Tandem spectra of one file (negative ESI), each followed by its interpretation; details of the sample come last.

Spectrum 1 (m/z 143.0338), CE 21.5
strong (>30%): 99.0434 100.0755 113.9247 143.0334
Likely inorganic or metal-containing ion. A better scan would help confirm this. The spectrum may be mixed. Retention time: 25.2 min.

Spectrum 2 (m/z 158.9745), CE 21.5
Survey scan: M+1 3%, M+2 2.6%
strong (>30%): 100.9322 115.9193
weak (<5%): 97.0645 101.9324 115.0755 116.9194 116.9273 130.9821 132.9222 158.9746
Likely inorganic or metal-containing ion. Retention time: 25.2 min.

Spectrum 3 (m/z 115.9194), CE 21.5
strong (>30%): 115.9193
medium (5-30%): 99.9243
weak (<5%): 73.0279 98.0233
Likely inorganic or metal-containing ion. Retention time: 25.2 min.

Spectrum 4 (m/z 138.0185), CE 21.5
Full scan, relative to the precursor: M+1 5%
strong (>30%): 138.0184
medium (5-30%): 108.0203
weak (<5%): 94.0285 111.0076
Likely inorganic or metal-containing ion. A better scan would help confirm this. Retention time: 25.2 min.

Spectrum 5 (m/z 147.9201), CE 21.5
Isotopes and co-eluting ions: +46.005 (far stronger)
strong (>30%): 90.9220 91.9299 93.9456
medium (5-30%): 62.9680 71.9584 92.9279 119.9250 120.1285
Likely inorganic or metal-containing ion. Retention time: 25.2 min.

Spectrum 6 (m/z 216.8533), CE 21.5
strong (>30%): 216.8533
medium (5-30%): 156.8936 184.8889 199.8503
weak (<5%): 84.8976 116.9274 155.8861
Likely inorganic or metal-containing ion. Retention time: 25.2 min.

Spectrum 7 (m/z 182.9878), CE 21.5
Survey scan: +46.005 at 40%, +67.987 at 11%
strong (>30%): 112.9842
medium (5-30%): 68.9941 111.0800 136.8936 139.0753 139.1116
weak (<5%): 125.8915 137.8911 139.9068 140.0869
Likely inorganic or metal-containing ion. A better scan would help confirm this. Retention time: 25.2 min.

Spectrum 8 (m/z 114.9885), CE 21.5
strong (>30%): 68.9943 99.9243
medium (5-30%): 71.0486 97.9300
Likely inorganic or metal-containing ion. A better scan would help confirm this. The spectrum may be mixed. Retention time: 25.2 min.

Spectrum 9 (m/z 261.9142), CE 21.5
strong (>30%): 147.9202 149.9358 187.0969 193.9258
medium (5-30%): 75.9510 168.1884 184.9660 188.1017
Likely inorganic or metal-containing ion. Retention time: 25.2 min.

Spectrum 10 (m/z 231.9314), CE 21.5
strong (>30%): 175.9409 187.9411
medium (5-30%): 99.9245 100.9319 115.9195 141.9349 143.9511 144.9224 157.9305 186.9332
Likely inorganic or metal-containing ion. Retention time: 25.2 min.

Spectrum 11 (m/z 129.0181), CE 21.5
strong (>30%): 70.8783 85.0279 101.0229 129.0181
Likely inorganic or metal-containing ion. A better scan would help confirm this. The spectrum may be mixed. Retention time: 25.2 min.

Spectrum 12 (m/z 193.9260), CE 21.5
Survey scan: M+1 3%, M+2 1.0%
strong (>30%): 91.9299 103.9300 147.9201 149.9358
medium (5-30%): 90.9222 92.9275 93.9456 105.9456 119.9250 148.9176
Likely inorganic or metal-containing ion. Retention time: 25.2 min.

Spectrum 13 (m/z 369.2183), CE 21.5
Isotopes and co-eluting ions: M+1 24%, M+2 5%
strong (>30%): 233.1663 [C14H21N2O-] 295.1821 [C19H23N2O- loss of C3H6O2]
medium (5-30%): 90.9680 305.7560
Ion formula probably C22H29N2O3-. A better scan would help confirm this. Retention time: 25.2 min.

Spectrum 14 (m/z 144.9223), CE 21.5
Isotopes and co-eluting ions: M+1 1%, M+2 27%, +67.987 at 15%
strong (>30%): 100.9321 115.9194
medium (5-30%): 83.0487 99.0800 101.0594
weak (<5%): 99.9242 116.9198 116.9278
Likely inorganic or metal-containing ion. Retention time: 25.2 min.

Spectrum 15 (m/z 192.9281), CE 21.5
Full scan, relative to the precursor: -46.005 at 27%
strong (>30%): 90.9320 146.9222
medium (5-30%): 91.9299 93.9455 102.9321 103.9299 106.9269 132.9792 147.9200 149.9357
Likely inorganic or metal-containing ion. Retention time: 25.2 min.

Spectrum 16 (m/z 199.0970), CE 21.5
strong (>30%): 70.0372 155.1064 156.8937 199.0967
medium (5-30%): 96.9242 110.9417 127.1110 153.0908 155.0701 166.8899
Neutral losses: CO2 to 155.1064. Formula: undetermined. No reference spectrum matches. The spectrum may be mixed. Retention time: 25.2 min.

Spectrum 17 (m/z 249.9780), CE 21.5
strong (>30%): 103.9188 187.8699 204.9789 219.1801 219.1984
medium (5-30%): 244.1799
Likely inorganic or metal-containing ion. A better scan would help confirm this. The spectrum may be mixed. Retention time: 25.2 min.

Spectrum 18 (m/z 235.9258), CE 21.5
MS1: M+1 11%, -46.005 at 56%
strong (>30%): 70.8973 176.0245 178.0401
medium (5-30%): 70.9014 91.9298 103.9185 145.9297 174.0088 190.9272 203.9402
Likely inorganic or metal-containing ion. A better scan would help confirm this. Retention time: 25.2 min.

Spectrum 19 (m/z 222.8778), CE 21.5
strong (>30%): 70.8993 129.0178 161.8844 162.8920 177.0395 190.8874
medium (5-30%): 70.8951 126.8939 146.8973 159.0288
Likely inorganic or metal-containing ion. The spectrum may be mixed. Retention time: 25.2 min.

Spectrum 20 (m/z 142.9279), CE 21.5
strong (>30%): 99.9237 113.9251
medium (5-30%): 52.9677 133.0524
Likely inorganic or metal-containing ion. The spectrum may be mixed. Retention time: 25.2 min.

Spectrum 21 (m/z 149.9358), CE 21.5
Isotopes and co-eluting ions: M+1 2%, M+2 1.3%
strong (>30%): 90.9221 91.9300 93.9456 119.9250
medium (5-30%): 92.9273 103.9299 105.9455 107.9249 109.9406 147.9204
Likely inorganic or metal-containing ion. Retention time: 25.2 min.

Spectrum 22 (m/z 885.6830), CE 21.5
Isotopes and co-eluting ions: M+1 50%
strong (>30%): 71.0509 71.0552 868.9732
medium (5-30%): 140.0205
Ion formula probably C54H93O9-. A better scan would help confirm this. Much of the strong signal is not assigned to this ion. Retention time: 25.2 min.

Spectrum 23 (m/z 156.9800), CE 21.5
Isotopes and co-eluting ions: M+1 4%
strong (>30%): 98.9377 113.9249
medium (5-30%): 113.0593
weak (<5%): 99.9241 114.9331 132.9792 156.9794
Likely inorganic or metal-containing ion. Retention time: 25.2 min.

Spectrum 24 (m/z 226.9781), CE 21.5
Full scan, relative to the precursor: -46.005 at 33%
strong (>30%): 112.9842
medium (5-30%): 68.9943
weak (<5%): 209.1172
Likely inorganic or metal-containing ion. A better scan would help confirm this. Retention time: 25.2 min.

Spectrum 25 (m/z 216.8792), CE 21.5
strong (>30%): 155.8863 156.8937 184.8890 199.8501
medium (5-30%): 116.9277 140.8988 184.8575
Likely inorganic or metal-containing ion. The spectrum may be mixed. Retention time: 25.2 min.

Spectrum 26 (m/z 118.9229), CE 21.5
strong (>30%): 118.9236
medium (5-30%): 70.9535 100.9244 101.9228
Likely inorganic or metal-containing ion. A better scan would help confirm this. The spectrum may be mixed. Retention time: 25.2 min.

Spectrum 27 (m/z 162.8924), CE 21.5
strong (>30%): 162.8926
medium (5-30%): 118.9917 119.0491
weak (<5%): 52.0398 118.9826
Likely inorganic or metal-containing ion. A better scan would help confirm this. The spectrum may be mixed. Retention time: 25.2 min.

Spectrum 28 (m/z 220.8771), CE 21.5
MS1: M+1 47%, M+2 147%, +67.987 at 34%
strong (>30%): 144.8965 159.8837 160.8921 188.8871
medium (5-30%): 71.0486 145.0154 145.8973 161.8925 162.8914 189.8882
Likely inorganic or metal-containing ion. Retention time: 25.3 min.

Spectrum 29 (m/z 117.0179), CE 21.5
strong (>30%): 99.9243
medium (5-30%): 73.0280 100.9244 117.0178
Likely inorganic or metal-containing ion. The spectrum may be mixed. Retention time: 25.3 min.

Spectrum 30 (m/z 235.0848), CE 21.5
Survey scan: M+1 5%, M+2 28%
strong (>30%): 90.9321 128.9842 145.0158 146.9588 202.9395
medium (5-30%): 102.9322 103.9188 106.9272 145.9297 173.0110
Likely inorganic or metal-containing ion. A better scan would help confirm this. Retention time: 25.3 min.

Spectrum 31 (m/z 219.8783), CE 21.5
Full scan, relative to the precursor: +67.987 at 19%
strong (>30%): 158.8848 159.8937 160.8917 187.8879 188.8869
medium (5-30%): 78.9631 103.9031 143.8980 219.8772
Likely inorganic or metal-containing ion. Retention time: 25.3 min.

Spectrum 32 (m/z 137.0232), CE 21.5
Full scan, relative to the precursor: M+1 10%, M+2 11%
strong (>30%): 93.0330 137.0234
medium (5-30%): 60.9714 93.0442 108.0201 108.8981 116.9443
Likely inorganic or metal-containing ion. A better scan would help confirm this. Retention time: 25.3 min.

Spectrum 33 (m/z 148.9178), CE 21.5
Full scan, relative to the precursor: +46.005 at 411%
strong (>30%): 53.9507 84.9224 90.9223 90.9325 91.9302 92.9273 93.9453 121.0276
Likely inorganic or metal-containing ion. A better scan would help confirm this. Retention time: 25.3 min.

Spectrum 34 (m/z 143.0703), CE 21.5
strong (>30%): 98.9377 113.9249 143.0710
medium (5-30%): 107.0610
Likely inorganic or metal-containing ion. A better scan would help confirm this. The spectrum may be mixed. Retention time: 25.3 min.

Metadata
Source: Solanum lycopersicum
Instrument: Thermo Q Exactive Plus Orbitrap
Run details: extract: isopropanol/chloroform/methanol lipid extraction; material: roots; method: C30 reversed phase, negative mode; strain: Moneymaker; treatment: control (no waterlogging); chromatography: Reversed phase; Thermo Accucore C30 (150 x 2.1mm,2.6um)
Data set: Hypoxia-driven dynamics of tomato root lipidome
